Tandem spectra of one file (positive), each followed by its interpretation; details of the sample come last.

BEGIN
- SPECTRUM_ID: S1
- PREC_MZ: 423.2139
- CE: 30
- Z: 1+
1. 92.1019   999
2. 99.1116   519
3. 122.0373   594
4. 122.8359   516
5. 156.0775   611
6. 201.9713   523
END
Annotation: The ion is C24H32NaO5+. This ion alone may not settle the call. Much of the strong signal is not assigned to this ion. The spectrum may be mixed. RT 4.6 min.

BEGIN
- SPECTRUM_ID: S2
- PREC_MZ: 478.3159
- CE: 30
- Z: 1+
1. 75.0446   36
2. 88.1125   242
3. 117.0548   71 = C5H9O3+
4. 117.0912   58 = C6H13O2+
5. 135.0803   398 = C9H11O+
6. 209.0965   32
7. 209.1169   999 = C12H17O3+
8. 209.1384   23
9. 251.1639   227
END
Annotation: Ion formula probably C27H44NO6+. Likely class: Benzene and substituted derivatives. Estimated probability 0.81. RT 4.6 min.

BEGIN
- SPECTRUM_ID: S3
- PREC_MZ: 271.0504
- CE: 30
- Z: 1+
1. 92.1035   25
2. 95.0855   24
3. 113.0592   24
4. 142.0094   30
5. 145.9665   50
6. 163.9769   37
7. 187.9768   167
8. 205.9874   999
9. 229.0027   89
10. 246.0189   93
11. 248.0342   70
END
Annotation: Reads as inorganic or metal-containing ion. Estimated probability 0.80. RT 4.6 min.

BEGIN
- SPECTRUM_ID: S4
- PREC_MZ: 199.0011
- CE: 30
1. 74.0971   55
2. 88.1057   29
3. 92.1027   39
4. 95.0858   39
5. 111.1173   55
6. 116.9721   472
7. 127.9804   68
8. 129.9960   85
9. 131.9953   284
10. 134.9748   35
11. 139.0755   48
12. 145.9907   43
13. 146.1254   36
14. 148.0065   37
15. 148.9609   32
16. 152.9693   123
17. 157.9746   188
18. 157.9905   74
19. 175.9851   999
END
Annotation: Reads as inorganic or metal-containing ion. Estimated probability 0.80. RT 4.6 min.

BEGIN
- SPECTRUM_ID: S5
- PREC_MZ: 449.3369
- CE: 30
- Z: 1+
1. 59.0612   999 = C2H7N2+
2. 92.1016   120
3. 98.0764   85
4. 106.0318   83
5. 175.8454   83
6. 209.1176   105 = C12H17O3+
END
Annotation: Ion formula probably C26H45N2O4+. Estimated probability 0.51. RT 4.6 min.
Structure candidates for C26H41NO4 [M+NH4]+, most likely first: 14% CC(CCC(=O)NCC(=O)O)C1CCC2C3CC=C4CC(O)CCC4(C)C3CCC12C; 86% not listed

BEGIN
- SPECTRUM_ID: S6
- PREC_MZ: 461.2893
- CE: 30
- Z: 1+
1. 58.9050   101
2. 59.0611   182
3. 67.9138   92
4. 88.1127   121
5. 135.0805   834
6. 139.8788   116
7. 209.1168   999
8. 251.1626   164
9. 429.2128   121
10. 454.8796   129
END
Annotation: Ion formula probably C27H41O6+. This ion alone may not settle the call. RT 4.6 min.

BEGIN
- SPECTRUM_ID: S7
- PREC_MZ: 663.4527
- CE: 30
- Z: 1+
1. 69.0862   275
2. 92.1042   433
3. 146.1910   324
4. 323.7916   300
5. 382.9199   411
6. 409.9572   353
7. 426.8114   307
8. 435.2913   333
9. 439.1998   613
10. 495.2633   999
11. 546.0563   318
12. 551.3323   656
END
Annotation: The ion is C42H64O4P+. Much of the strong signal is not assigned to this ion. RT 4.7 min.

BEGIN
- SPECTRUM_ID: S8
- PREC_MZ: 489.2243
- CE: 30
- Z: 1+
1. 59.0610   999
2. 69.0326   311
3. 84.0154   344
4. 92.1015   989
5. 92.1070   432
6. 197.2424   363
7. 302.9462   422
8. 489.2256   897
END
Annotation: The ion is C28H34NaO6+. This ion alone may not settle the call. Much of the strong signal is not assigned to this ion. RT 4.7 min.

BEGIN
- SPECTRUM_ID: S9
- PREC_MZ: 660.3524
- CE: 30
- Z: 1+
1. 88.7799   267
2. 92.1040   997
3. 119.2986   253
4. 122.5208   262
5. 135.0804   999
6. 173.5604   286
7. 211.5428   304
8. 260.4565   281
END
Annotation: Ion formula probably C39H50NO8+. This ion alone may not settle the call. Much of the strong signal is not assigned to this ion. RT 4.7 min.

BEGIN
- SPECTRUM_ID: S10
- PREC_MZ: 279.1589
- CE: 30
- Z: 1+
1. 57.0707   72 = C4H9+
2. 71.0862   58 = C5H11+
3. 98.9758   164
4. 114.9829   20
5. 116.9860   90
6. 134.9965   27
7. 135.0325   23
8. 149.0232   999 = C8H5O3+
9. 153.9671   36
10. 158.9724   37
11. 167.0340   29
12. 176.9827   101
13. 177.0430   45
END
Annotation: Tentatively MEHP, CCCCC(CC)COC(=O)c1ccccc1C(=O)O (C16H22O4, [M+H]+). Likely class: Benzene and substituted derivatives. Estimated probability 0.55. RT 4.7 min.
Structure candidates for C16H22O4 [M+H]+, most likely first: 55% MEHP, CCCCC(CC)COC(=O)c1ccccc1C(=O)O; 8% Dibutyl phthalate, CCCCOC(=O)c1ccccc1C(=O)OCCCC; 6% Octyl hydrogen phthalate, CCCCCCCCOC(=O)c1ccccc1C(=O)O; 4% Diisobutyl phthalate, CC(C)COC(=O)c1ccccc1C(=O)OCC(C)C; 27% not listed

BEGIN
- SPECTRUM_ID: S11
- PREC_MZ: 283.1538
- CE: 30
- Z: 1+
1. 81.0707   582 = C6H9+
2. 89.0602   582 = C4H9O2+
3. 95.0854   661 = C7H11+
4. 95.9141   526
5. 119.0491   999 = C8H7O+
6. 123.0805   772 = C8H11O+
7. 133.0863   779 = C6H13O3+
8. 145.8333   570
9. 225.0435   850
END
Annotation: Ion formula probably C15H23O5+. Estimated probability 0.79. The spectrum may be mixed. RT 4.7 min.

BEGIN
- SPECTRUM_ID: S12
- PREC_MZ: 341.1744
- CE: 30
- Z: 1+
1. 60.9724   109
2. 95.0861   129 = C7H11+
3. 135.0803   227 = C9H11O+
4. 169.9984   114
5. 173.0958   999 = C12H13O+
6. 193.1591   119 = C13H21O+
7. 299.0606   223
8. 314.8598   189
END
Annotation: [M+H]+ of C21H24O4; a weak lead is Bisphenol A diglycidyl ether, CC(C)(c1ccc(OCC2CO2)cc1)c1ccc(OCC2CO2)cc1 or something close to it. Estimated probability 0.63. The spectrum may be mixed. RT 4.7 min.
Structure candidates, most likely first: 26% Bisphenol A diglycidyl ether, CC(C)(c1ccc(OCC2CO2)cc1)c1ccc(OCC2CO2)cc1 as [M+H]+; 15% Bisphenol A (2,3-dihydroxypropyl) glycidyl ether, CC(C)(c1ccc(OCC(O)CO)cc1)c1ccc(OCC2CO2)cc1 as [M+H-H2O]+; 8% C#CCOc1ccc(C(C)(C)c2ccc(OCC(O)CO)cc2)cc1 as [M+H]+; 51% not listed

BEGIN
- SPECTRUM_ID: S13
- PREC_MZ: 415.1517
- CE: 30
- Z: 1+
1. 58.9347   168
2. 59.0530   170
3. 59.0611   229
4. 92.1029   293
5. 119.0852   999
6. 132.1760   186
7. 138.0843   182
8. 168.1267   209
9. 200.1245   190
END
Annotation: The ion is C21H28KO6+. This ion alone may not settle the call. Much of the strong signal is not assigned to this ion. RT 4.7 min.

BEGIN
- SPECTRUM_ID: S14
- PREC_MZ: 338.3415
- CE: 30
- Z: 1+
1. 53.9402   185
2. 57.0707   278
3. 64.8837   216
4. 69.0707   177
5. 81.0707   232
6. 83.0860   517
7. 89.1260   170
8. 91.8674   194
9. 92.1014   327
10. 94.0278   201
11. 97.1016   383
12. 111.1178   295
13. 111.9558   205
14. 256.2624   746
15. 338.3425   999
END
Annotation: The ion is C22H44NO+. This scan alone may not settle the call. RT 4.7 min.

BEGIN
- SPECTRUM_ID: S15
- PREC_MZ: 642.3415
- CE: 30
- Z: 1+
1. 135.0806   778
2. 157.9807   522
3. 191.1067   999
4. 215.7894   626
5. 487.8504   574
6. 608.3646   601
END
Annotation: Ion formula probably C39H48NO7+. Much of the strong signal is not assigned to this ion. RT 4.7 min.

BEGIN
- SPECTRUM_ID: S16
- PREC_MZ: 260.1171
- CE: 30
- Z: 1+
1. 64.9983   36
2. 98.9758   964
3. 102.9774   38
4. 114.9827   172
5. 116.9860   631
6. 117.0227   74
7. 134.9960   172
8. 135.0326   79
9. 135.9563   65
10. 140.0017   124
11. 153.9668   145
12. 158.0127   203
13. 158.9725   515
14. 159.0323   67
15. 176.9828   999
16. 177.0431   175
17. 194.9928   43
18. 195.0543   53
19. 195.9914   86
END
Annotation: Likely calcium adduct ion: CaC10H22NO4+. Estimated probability 0.93. The spectrum may be mixed. RT 4.7 min.

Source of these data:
Source: Homo sapiens
Instrument: Thermo Q Exactive Orbitrap
Sample: material: cultured CD34+-derived reticulocytes; extract: MeOH:MeCN:H2O (5:3:2); method: lipidomics, positive mode
Study: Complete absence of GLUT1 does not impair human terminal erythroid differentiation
